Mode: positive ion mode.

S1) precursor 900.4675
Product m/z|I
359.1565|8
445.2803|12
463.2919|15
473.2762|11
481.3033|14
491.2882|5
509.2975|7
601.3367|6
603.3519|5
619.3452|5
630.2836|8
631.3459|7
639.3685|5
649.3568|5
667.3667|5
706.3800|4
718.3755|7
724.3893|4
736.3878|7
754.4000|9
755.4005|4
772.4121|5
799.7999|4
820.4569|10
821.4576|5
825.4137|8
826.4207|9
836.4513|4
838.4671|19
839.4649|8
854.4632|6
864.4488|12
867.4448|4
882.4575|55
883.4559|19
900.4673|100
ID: Best ion formula, uncertain: C55H66NO10+. Estimated probability 0.56. Elutes at 5.3 min.
Peak formulas, by exact mass: 359.1565 = C16H25NO8+•; 445.2803 = C23H41O8+; 463.2919 = C23H43O9+; 473.2762 = C24H41O9+; 481.3033 = C26H43NO7+•; 509.2975 = C27H43NO8+•; 601.3367 = C34H49O9+; 603.3519 = C34H51O9+; 639.3685 = C41H51O6+; 718.3755 = C45H52NO7+; 736.3878 = C45H54NO8+; 754.4000 = C53H54O4+•; 820.4569 = C54H62NO6+; 836.4513 = C54H62NO7+; 838.4671 = C54H64NO7+; 854.4632 = C54H64NO8+; 864.4488 = C55H62NO8+; 882.4575 = C55H64NO9+; 900.4673 = C55H66NO10+ (precursor)

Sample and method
Sample origin: Pseudomonas sp. GV021
Acquired on: Q Exactive
Medium: R2A
Method: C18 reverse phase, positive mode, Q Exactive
Material: culture supernatant
Extract: methanol-water (1:1)
Strain: Pseudomonas sp. GV021
Title: Populus trees 153 microbial isolates
Accession: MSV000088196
